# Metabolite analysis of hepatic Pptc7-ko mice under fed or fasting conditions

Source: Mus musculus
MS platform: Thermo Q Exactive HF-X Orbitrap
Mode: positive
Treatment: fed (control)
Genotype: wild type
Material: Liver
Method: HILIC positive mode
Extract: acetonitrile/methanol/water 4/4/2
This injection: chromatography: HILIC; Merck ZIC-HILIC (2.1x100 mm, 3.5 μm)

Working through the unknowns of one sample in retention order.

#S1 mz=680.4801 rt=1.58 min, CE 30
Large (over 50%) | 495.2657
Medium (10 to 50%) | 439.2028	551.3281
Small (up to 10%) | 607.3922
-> Best ion formula, uncertain: C42H67NO4P+.

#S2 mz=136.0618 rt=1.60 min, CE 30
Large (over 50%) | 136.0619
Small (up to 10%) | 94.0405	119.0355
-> Ion formula C5H6N5+; adduct and structure open.
Fragment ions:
94.0405 = C4H4N3+ loss of CH2N2
119.0355 = C5H3N4+ loss of NH3
136.0619 = C5H6N5+ (precursor)

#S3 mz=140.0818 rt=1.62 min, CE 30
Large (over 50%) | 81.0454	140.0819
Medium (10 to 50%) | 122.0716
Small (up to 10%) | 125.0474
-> Ion C6H10N3O+, likely [M+H]+ of C6H9N3O; structure open.
Chance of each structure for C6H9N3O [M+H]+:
4-Amino-5-hydroxymethyl-2-methylpyrimidine, Cc1ncc(CO)c(=N)[nH]1: 0.47
histidinal, NC(C=O)Cc1c[nH]cn1: 0.08
something else: 0.45
Fragment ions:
81.0454 = C4H5N2+ loss of C2H5NO
122.0716 = C6H8N3+ loss of H2O
140.0819 = C6H10N3O+ (precursor)

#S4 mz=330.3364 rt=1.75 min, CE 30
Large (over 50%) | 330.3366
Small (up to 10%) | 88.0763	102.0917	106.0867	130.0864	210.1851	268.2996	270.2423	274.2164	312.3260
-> Ion formula C20H44NO2+; adduct and structure open.

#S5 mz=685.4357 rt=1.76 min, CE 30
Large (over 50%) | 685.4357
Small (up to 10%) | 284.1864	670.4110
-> Ion formula C42H63NaO4P+; adduct and structure open. Another ion of the same compound would help confirm this.

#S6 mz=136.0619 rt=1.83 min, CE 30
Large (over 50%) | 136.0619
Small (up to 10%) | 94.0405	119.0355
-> Ion formula C5H6N5+; adduct and structure open.
Fragment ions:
94.0405 = C4H4N3+ loss of CH2N2
119.0355 = C5H3N4+ loss of NH3
136.0619 = C5H6N5+ (precursor)

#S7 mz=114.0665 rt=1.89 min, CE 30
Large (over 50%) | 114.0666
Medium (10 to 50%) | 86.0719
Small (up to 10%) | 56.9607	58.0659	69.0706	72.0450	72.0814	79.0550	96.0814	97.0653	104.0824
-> [M+H]+ of C4H7N3O; a weak lead is Creatinine, CN1CC(=O)NC1=N or something close to it. Likely class: Carboxylic acids and derivatives.
Chance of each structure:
Creatinine, CN1CC(=O)NC1=N as [M+H]+: 0.27
Creatine, CN(CC(=O)O)C(=N)N as [M+H-H2O]+: 0.07
something else: 0.66
Fragment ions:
58.0659 = C3H8N+ loss of CN2O
72.0450 = C3H6NO+ loss of CH2N2
86.0719 = C3H8N3+ loss of CO
114.0666 = C4H8N3O+ (precursor)

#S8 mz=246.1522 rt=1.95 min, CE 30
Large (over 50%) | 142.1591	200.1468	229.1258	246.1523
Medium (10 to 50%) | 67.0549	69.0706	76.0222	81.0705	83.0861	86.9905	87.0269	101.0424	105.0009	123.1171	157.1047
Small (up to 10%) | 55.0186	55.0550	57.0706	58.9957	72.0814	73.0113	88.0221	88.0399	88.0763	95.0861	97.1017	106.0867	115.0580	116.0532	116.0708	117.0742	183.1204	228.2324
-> [M+H]+ of C12H23NO2S, probably 2-octyl-1,3-thiazolidine-4-carboxylic acid, CCCCCCCCC1NC(C(=O)O)CS1. Likely class: Carboxylic acids and derivatives.
Chance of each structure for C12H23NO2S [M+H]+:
2-octyl-1,3-thiazolidine-4-carboxylic acid, CCCCCCCCC1NC(C(=O)O)CS1: 0.70
something else: 0.30
Fragment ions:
55.0186 = C3H3O+
55.0550 = C4H7+
57.0706 = C4H9+ from *CCCC
58.9957 = C2H3S+
67.0549 = C5H7+
69.0706 = C5H9+
72.0814 = C4H10N+
76.0222 = C2H6NS+
81.0705 = C6H9+
83.0861 = C6H11+
86.9905 = C3H3OS+
87.0269 = C4H7S+
88.0399 = C3H6NO2+
101.0424 = C5H9S+
105.0009 = C3H5O2S+
116.0532 = C5H10NS+
116.0708 = C5H10NO2+
117.0742 = C6H13S+
123.1171 = C9H15+
142.1591 = C9H20N+
157.1047 = C9H17S+ loss of C3H7NO2
183.1204 = C11H19S+ loss of CH5NO2
200.1468 = C11H22NS+ loss of CH2O2
229.1258 = C12H21O2S+ loss of NH3
246.1523 = C12H24NO2S+ (precursor)

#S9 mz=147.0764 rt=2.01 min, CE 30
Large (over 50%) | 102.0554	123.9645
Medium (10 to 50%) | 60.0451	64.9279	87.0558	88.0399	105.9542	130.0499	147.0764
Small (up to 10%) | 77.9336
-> Tentatively Asparagine methyl ester, COC(=O)C(N)CC(N)=O (C5H10N2O3, [M+H]+). Likely class: Carboxylic acids and derivatives.
Chance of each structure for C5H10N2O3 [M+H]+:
Asparagine methyl ester, COC(=O)C(N)CC(N)=O: 0.61
something else: 0.39
Fragment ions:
60.0451 = C2H6NO+ loss of C3H5NO2
87.0558 = C3H7N2O+ loss of C2H4O2
88.0399 = C3H6NO2+ loss of C2H5NO
102.0554 = C4H8NO2+ loss of CH3NO
130.0499 = C5H8NO3+ loss of NH3
147.0764 = C5H11N2O3+ (precursor)

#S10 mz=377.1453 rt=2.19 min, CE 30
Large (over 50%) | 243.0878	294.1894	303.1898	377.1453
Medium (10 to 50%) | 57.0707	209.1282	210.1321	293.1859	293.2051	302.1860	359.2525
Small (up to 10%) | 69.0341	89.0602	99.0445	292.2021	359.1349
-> By mass alone: 99.0445 C5H7O2+, 89.0602 C4H9O2+, 69.0341 C4H5O+. The spectrum may be mixed.

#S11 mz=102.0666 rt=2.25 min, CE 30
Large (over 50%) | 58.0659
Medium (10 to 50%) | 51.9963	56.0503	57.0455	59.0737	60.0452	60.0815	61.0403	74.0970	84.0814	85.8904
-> Best ion formula, uncertain: C3H8N3O+. This spectrum alone may not be enough to confirm it.

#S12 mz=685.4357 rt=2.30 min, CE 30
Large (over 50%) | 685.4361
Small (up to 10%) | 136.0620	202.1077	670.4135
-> Ion formula C42H63NaO4P+; adduct and structure open. Another ion of the same compound would help confirm this.

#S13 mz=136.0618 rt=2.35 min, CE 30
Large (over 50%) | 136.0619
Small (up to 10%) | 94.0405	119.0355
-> Ion formula C5H6N5+; adduct and structure open.
Fragment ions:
94.0405 = C4H4N3+ loss of CH2N2
119.0355 = C5H3N4+ loss of NH3
136.0619 = C5H6N5+ (precursor)

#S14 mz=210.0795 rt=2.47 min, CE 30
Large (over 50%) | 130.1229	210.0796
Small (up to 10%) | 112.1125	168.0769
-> Ion C7H16NO4S+, likely [M+H]+ of C7H15NO4S; structure open.
Fragment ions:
130.1229 = C7H16NO+ loss of SO3
210.0796 = C7H16NO4S+ (precursor)

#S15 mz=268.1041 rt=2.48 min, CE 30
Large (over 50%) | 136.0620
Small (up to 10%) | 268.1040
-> Ion formula C10H14N5O4+; adduct and structure open. A better scan would help confirm this.
Chance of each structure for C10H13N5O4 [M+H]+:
2-(hydroxymethyl)-5-(2-imino-1H-purin-9-yl)oxolane-3,4-diol, N=c1nc2c(c[nH]1)ncn2C1OC(CO)C(O)C1O: 0.10
Adenosine, Nc1ncnc2c1ncn2C1OC(CO)C(O)C1O: 0.07
2-(6-aminopurin-9-yl)-5-methoxyoxolane-3,4-diol, COC1OC(n2cnc3c(N)ncnc32)C(O)C1O: 0.06
something else: 0.77
Fragment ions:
136.0620 = C5H6N5+
268.1040 = C10H14N5O4+ (precursor)

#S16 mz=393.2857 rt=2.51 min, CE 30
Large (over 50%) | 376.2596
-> Best ion formula, uncertain: C21H37N4O3+.
Chance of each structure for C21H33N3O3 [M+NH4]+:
CC(C)(C)C(=O)Nc1cc(NC(=O)C(C)(C)C)cc(NC(=O)C(C)(C)C)c1: 0.50
something else: 0.50
Fragment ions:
376.2596 = C21H34N3O3+ loss of NH3
